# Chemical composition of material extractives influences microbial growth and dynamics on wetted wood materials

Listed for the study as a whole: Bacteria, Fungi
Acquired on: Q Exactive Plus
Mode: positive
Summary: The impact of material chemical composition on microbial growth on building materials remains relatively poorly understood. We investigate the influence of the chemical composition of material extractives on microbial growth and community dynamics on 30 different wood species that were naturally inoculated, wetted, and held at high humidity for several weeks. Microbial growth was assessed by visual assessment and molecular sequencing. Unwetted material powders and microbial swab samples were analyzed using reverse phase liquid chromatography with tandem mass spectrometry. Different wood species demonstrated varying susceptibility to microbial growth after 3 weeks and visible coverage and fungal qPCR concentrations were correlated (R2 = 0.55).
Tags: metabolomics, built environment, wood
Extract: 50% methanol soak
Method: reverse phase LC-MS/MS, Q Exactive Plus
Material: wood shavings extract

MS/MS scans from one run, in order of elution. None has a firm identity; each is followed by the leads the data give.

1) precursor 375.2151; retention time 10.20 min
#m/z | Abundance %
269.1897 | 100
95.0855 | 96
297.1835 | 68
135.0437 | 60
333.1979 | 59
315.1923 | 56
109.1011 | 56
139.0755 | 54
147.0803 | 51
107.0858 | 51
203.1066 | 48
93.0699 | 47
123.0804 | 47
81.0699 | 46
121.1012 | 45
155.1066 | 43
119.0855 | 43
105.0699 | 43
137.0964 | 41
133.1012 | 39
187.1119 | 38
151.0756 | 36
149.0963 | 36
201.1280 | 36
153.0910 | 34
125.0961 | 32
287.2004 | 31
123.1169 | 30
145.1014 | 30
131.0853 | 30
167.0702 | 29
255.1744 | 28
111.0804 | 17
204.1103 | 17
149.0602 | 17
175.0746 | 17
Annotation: Ion C22H31O5+, likely [M+H]+ of C22H30O5; structure open. (p = 0.76).
Peaks:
  297.1835: C20H25O2+
  287.2004: C19H27O2+
  269.1897: C19H25O+
  255.1744: C18H23O+
  203.1066: C13H15O2+
  201.1280: C14H17O+
  187.1119: C13H15O+
  175.0746: C11H11O2+
  167.0702: C9H11O3+
  155.1066: C9H15O2+
  153.0910: C9H13O2+
  151.0756: C9H11O2+
  149.0963: C10H13O+
  149.0602: C9H9O2+
  147.0803: C10H11O+
  145.1014: C11H13+
  139.0755: C8H11O2+
  137.0964: C9H13O+
  135.0437: C8H7O2+
  133.1012: C10H13+
  131.0853: C10H11+
  125.0961: C8H13O+
  123.1169: C9H15+
  123.0804: C8H11O+
  121.1012: C9H13+
  119.0855: C9H11+
  111.0804: C7H11O+
  109.1011: C8H13+
  107.0858: C8H11+
  105.0699: C8H9+
  95.0855: C7H11+
  93.0699: C7H9+
  81.0699: C6H9+

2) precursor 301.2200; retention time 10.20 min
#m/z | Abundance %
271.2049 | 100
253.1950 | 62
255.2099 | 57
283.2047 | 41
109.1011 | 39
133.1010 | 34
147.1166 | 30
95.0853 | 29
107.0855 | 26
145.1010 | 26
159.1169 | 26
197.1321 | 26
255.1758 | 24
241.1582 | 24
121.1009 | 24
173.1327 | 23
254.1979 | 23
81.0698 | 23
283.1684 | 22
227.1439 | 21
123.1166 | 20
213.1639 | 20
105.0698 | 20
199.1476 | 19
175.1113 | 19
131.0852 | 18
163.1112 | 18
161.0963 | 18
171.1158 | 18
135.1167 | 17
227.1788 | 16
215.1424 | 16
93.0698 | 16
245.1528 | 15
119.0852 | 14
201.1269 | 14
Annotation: Fragments with one fitting formula: 123.1166 C9H15+, 109.1011 C8H13+, 95.0853 C7H11+, 93.0698 C7H9+, 81.0698 C6H9+.

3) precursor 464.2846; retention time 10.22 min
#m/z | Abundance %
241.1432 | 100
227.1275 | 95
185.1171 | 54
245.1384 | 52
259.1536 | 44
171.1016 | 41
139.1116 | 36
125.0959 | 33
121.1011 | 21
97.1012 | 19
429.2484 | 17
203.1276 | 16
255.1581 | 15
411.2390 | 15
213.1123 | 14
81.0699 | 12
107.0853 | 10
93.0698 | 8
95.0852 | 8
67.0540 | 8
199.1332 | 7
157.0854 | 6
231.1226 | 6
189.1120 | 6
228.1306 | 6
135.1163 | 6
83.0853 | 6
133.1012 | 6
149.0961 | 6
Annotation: Best ion formula, uncertain: C22H42NO9+.
Peaks:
  429.2484: C22H37O8+
  411.2390: C22H35O7+
  259.1536: C13H23O5+
  255.1581: C14H23O4+
  245.1384: C12H21O5+
  241.1432: C13H21O4+
  231.1226: C11H19O5+
  227.1275: C12H19O4+
  213.1123: C11H17O4+
  203.1276: C10H19O4+
  199.1332: C11H19O3+
  189.1120: C9H17O4+
  185.1171: C10H17O3+
  171.1016: C9H15O3+
  157.0854: C8H13O3+
  149.0961: C10H13O+
  139.1116: C9H15O+
  135.1163: C10H15+
  133.1012: C10H13+
  125.0959: C8H13O+
  121.1011: C9H13+
  107.0853: C8H11+
  97.1012: C7H13+
  95.0852: C7H11+
  93.0698: C7H9+
  83.0853: C6H11+
  81.0699: C6H9+
  67.0540: C5H7+
